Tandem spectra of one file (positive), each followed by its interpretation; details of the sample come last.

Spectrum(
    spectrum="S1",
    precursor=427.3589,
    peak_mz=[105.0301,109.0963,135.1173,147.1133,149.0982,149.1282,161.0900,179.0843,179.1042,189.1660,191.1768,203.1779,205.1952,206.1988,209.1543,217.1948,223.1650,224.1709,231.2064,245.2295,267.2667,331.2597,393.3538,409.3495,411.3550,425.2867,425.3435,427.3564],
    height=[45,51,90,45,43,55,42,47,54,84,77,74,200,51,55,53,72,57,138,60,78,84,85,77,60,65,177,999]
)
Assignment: Composition C29H47O2+; not identified further. A better scan would help confirm this. Observed at 5.7 min.

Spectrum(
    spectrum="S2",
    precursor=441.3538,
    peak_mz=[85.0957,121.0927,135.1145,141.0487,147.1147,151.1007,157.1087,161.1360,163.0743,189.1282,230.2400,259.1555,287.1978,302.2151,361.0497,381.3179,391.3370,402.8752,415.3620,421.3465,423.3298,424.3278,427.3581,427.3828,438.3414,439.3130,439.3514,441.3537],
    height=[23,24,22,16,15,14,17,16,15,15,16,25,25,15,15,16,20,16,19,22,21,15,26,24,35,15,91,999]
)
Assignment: Precursor loses NH3 to 424.3278, HF to 421.3465. Formula: undetermined. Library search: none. Observed at 5.7 min.

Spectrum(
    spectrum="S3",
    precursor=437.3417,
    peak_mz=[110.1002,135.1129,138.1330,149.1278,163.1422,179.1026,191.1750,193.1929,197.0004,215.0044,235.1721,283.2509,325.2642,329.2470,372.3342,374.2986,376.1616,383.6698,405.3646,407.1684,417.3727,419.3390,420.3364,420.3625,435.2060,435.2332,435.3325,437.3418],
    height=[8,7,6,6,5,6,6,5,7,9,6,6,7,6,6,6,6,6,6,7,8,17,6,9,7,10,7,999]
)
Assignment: Tentative composition C30H45O2+. A better scan would help confirm this. Observed at 5.7 min.

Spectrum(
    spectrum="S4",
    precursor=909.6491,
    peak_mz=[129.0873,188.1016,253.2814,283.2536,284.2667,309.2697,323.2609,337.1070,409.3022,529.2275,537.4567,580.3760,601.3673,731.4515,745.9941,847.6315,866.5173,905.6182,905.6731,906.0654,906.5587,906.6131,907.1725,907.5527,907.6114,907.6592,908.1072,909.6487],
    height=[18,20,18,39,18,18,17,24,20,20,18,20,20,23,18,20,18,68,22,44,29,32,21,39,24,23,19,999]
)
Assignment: Tentative composition C46H94NaO15+. Another ion of the same compound would help confirm this. Observed at 6.0 min.

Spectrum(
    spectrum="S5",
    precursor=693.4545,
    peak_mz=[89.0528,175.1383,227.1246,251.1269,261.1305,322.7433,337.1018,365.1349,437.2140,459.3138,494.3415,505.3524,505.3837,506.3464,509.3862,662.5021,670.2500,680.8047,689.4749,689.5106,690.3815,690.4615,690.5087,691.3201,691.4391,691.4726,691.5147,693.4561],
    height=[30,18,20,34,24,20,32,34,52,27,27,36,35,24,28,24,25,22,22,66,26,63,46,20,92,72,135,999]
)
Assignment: Composition C37H66NaO10+; not identified further. Another ion of the same compound would help confirm this. Observed at 5.8 min.

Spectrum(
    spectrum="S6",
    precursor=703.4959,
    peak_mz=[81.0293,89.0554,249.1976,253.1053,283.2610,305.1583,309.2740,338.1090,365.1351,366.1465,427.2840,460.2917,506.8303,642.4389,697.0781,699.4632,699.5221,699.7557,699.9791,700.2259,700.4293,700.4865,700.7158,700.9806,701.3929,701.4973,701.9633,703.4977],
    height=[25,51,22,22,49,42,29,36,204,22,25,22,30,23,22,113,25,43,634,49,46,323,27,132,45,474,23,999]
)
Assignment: Composition C36H72NaO11+; not identified further. Another ion of the same compound would help confirm this. Much of the strong signal is not assigned to this ion. Observed at 5.8 min.

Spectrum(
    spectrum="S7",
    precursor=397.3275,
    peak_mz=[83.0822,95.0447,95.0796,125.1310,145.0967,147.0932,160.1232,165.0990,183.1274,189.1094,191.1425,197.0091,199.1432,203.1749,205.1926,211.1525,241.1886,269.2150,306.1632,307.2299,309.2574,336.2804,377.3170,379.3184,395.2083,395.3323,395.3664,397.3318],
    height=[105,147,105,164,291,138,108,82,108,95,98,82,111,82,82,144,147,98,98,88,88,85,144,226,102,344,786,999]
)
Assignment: Precursor loses H2O to 379.3184, HF to 377.3170. By mass alone: 125.1310 C9H17+. Formula: undetermined. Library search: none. Observed at 5.7 min.

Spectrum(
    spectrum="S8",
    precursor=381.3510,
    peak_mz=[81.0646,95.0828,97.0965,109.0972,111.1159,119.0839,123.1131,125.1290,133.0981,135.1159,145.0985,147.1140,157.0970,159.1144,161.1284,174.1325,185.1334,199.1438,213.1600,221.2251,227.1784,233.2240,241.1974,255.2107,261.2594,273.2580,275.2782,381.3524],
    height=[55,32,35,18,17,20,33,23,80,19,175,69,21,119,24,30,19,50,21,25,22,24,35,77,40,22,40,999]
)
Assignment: Tentative composition C28H45+. A better scan would help confirm this. Observed at 5.8 min.

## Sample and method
Sample origin: Homo sapiens
Mass spectrometer: maXis
Study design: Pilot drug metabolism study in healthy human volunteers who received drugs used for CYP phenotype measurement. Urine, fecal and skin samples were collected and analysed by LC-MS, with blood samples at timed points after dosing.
This injection: clinical group: healthy; material: skin
Dataset: DrugMetabolism
